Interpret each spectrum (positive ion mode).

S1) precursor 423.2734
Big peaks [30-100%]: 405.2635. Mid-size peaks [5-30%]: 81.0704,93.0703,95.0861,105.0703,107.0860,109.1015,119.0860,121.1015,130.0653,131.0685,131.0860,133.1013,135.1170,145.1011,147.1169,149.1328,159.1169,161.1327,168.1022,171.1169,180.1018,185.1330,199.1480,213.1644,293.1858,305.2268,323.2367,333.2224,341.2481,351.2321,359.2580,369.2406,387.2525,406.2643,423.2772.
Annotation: Likely formula C24H38O6 ([M+H]+, ion C24H39O6+). This scan alone may not settle the call. Eluted at 4.9 min.
Assigned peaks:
81.0704 C6H9+
93.0703 C7H9+
95.0861 C7H11+
105.0703 C8H9+
107.0860 C8H11+
109.1015 C8H13+
119.0860 C9H11+
121.1015 C9H13+
131.0860 C10H11+
133.1013 C10H13+
135.1170 C10H15+
145.1011 C11H13+
147.1169 C11H15+
149.1328 C11H17+
159.1169 C12H15+
161.1327 C12H17+
171.1169 C13H15+
185.1330 C14H17+
199.1480 C15H19+
213.1644 C16H21+
305.2268 C23H29+ loss of CH10O6
323.2367 C23H31O+ loss of CH8O5
333.2224 C24H29O+ loss of H10O5
341.2481 C23H33O2+ loss of CH6O4
351.2321 C24H31O2+ loss of H8O4
359.2580 C23H35O3+ loss of CH2O2 + H2O
405.2635 C24H37O5+ loss of H2O
423.2772 C24H39O6+ precursor

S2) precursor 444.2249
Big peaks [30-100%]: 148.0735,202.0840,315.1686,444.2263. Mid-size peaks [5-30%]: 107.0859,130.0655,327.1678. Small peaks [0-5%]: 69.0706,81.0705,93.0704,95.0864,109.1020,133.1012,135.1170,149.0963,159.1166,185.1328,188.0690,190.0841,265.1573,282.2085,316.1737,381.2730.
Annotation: Tentative composition C25H31N3NaO3+. Eluted at 4.9 min.
Assigned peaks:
69.0706 C5H9+
81.0705 C6H9+
95.0864 C7H11+
107.0859 C8H11+
130.0655 C9H8N+
133.1012 C10H13+
148.0735 C7H11NNaO+
159.1166 C12H15+
188.0690 C9H11NNaO2+
190.0841 C9H13NNaO2+
202.0840 C10H13NNaO2+
315.1686 C16H24N2NaO3+ loss of C9H7N
327.1678 C17H24N2NaO3+ loss of C8H7N
444.2263 C25H31N3NaO3+ precursor

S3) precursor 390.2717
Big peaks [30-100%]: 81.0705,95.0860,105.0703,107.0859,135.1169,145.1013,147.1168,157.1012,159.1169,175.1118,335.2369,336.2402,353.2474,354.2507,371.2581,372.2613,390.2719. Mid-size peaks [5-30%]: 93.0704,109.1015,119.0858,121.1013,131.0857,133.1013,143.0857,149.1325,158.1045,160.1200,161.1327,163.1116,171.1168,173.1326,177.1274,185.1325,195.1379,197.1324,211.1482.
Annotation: Tentatively 3,6-Diketocholanic acid, CC(CCC(=O)O)C1CCC2C3CC(=O)C4CC(=O)CCC4(C)C3CCC12C or a related isomer (C24H36O4, [M+H]+). Class: Steroids and steroid derivatives. What was isolated is the M+1 isotope of that ion. Eluted at 4.9 min.

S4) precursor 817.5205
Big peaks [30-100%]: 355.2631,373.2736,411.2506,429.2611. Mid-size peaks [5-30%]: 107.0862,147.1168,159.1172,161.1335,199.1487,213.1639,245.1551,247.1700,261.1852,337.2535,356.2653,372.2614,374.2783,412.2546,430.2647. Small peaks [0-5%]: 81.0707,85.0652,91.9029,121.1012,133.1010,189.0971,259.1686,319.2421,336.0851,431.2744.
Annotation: Fragments with one fitting formula: 159.1172 C12H15+, 147.1168 C11H15+, 107.0862 C8H11+. Eluted at 4.9 min.

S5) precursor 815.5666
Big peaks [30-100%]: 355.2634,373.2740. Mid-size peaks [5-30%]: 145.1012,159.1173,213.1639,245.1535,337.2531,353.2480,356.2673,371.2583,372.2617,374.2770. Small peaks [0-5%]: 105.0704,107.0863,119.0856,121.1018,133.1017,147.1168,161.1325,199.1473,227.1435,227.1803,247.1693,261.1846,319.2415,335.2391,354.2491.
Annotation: Fragments with one fitting formula: 159.1173 C12H15+, 145.1012 C11H13+. Eluted at 4.9 min.

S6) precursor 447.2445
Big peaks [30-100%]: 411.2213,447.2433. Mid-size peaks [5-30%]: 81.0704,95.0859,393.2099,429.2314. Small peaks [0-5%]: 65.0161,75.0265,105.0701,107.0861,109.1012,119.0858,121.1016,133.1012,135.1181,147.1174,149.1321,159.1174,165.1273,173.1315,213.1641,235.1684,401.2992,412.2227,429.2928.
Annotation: Tentative composition C19H35N4O8+. This spectrum alone may not be enough to confirm it. Eluted at 4.9 min.

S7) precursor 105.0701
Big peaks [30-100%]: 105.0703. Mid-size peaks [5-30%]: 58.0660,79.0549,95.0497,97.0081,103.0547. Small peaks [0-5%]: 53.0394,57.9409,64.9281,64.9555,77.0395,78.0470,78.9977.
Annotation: The ion is C8H9+. Eluted at 5.0 min.

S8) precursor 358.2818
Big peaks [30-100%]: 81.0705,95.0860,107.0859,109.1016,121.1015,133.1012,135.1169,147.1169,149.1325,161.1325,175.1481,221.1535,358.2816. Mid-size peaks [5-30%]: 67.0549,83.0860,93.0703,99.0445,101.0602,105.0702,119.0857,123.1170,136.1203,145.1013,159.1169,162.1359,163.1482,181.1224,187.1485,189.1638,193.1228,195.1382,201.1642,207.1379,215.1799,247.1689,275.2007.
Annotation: Fragments with one fitting formula: 163.1482 C12H19+, 161.1325 C12H17+, 149.1325 C11H17+, 147.1169 C11H15+, 145.1013 C11H13+, 135.1169 C10H15+, 133.1012 C10H13+, 123.1170 C9H15+, 121.1015 C9H13+, 119.0857 C9H11+, 109.1016 C8H13+, 107.0859 C8H11+, 105.0702 C8H9+, 101.0602 C5H9O2+, 99.0445 C5H7O2+, 95.0860 C7H11+, 93.0703 C7H9+, 83.0860 C6H11+, 81.0705 C6H9+. Eluted at 5.0 min.

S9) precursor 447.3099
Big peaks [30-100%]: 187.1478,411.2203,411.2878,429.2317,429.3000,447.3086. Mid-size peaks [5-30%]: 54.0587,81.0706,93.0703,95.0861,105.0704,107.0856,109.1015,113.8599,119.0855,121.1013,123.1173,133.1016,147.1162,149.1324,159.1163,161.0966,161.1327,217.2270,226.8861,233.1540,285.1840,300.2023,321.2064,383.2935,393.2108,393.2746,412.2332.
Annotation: Tentative composition C27H43O5+. Eluted at 5.0 min.
Assigned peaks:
81.0706 C6H9+
93.0703 C7H9+
95.0861 C7H11+
105.0704 C8H9+
107.0856 C8H11+
109.1015 C8H13+
119.0855 C9H11+
121.1013 C9H13+
123.1173 C9H15+
133.1016 C10H13+
147.1162 C11H15+
149.1324 C11H17+
159.1163 C12H15+
161.0966 C11H13O+
161.1327 C12H17+
187.1478 C14H19+
233.1540 C15H21O2+
321.2064 C19H29O4+ loss of C8H14O
429.3000 C27H41O4+ loss of H2O
447.3086 C27H43O5+ precursor
Structure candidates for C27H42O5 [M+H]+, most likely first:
CC(CCC(=O)O)C1CCC2(C)C3C(=O)CC4C(C)(C)C(O)CCC4(C)C3C(=O)CC12C: 0.20
something else: 0.80

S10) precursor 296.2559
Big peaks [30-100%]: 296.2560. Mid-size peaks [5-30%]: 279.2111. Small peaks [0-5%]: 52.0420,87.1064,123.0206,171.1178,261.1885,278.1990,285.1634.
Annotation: The ion is C16H35NNaO2+. Another ion of the same compound would help confirm this. Eluted at 5.0 min.

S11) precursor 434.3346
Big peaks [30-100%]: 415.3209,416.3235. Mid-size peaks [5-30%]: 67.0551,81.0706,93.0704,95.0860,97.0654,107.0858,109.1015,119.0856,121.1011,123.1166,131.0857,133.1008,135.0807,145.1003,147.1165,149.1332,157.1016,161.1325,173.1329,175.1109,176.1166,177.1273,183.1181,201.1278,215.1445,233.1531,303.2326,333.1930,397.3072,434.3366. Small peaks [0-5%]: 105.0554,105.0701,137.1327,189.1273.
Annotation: Tentative composition C27H45O4+. What was isolated is the M+1 isotope of that ion. Eluted at 5.0 min.

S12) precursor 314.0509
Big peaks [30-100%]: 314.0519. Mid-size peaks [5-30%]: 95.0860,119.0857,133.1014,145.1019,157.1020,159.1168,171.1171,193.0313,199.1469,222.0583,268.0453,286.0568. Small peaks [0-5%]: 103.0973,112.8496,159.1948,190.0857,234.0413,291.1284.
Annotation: Tentative composition C13H16NO4S2+. This scan alone may not settle the call. Eluted at 5.0 min.
Assigned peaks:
95.0860 C7H11+
119.0857 C9H11+ loss of C4H5NO4S2
133.1014 C10H13+ loss of C3H3NO4S2
145.1019 C11H13+ loss of C2H3NO4S2
157.1020 C12H13+ loss of CH3NO4S2
159.1168 C12H15+ loss of CHNO4S2
171.1171 C13H15+ loss of HNO4S2
190.0857 C11H12NO2+ loss of C2H4O2S2
193.0313 C10H9O2S+ loss of C3H7NO2S
222.0583 C11H12NO2S+ loss of C2H4O2S
234.0413 C12H12NS2+ loss of CH4O4
286.0568 C12H16NO3S2+ loss of CO
314.0519 C13H16NO4S2+ precursor
Structure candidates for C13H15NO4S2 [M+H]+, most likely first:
Rentiapril, O=C(O)C1CSC(c2ccccc2O)N1C(=O)CCS: 0.18
something else: 0.82

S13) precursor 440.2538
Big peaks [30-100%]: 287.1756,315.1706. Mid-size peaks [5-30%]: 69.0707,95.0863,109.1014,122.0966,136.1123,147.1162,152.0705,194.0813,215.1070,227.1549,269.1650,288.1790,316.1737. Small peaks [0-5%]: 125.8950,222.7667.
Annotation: Tentative composition C25H34N3O4+. Another ion of the same compound would help confirm this. Eluted at 5.1 min.
Assigned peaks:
69.0707 C5H9+
95.0863 C7H11+
109.1014 C8H13+
122.0966 C8H12N+
136.1123 C9H14N+
147.1162 C11H15+
152.0705 C8H10NO2+
194.0813 C10H12NO3+
215.1070 C14H15O2+
227.1549 C15H19N2+
269.1650 C17H21N2O+ loss of C8H13NO3
287.1756 C17H23N2O2+ loss of C8H11NO2
315.1706 C18H23N2O3+ loss of C7H11NO

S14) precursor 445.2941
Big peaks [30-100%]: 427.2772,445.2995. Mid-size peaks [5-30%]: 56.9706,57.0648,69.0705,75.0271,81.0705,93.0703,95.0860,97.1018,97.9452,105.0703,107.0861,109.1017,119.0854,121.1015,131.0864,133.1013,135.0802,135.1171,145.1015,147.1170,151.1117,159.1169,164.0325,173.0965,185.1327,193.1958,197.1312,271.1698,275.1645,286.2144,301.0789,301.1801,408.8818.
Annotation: Fragments with one fitting formula: 159.1169 C12H15+, 151.1117 C10H15O+, 147.1170 C11H15+, 145.1015 C11H13+, 135.1171 C10H15+, 133.1013 C10H13+, 121.1015 C9H13+, 119.0854 C9H11+, 109.1017 C8H13+, 107.0861 C8H11+, 105.0703 C8H9+, 97.1018 C7H13+, 95.0860 C7H11+, 93.0703 C7H9+, 81.0705 C6H9+, 69.0705 C5H9+. Eluted at 5.1 min.

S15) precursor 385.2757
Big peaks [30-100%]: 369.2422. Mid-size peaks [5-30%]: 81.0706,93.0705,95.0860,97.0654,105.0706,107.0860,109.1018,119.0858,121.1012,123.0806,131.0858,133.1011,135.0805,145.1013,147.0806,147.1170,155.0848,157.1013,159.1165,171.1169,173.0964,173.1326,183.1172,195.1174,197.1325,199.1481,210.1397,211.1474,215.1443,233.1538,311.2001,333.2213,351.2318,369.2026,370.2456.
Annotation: Fragments with one fitting formula: 173.1326 C13H17+, 171.1169 C13H15+, 157.1013 C12H13+, 147.1170 C11H15+, 145.1013 C11H13+, 135.0805 C9H11O+, 133.1011 C10H13+, 131.0858 C10H11+, 123.0806 C8H11O+, 121.1012 C9H13+, 119.0858 C9H11+, 109.1018 C8H13+, 107.0860 C8H11+, 105.0706 C8H9+, 97.0654 C6H9O+, 95.0860 C7H11+, 93.0705 C7H9+. Eluted at 5.1 min.

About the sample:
Organism: Rattus norvegicus
Mass spectrometer: Q Exactive
Study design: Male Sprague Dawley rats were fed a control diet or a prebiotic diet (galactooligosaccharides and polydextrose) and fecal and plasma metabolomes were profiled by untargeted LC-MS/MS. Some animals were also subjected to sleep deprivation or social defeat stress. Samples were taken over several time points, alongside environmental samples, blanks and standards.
Latitude and longitude as deposited: 42.06 N, 87.67 W
Material: feces
Strain: Sprague Dawley
Extract: methanol-water methanol-water (1:1)
Method: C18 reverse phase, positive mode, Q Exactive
Treatment: control diet
Time: time point 4
Sleep: ad libitum
Data set: ONR Primary - Stool and Plasma
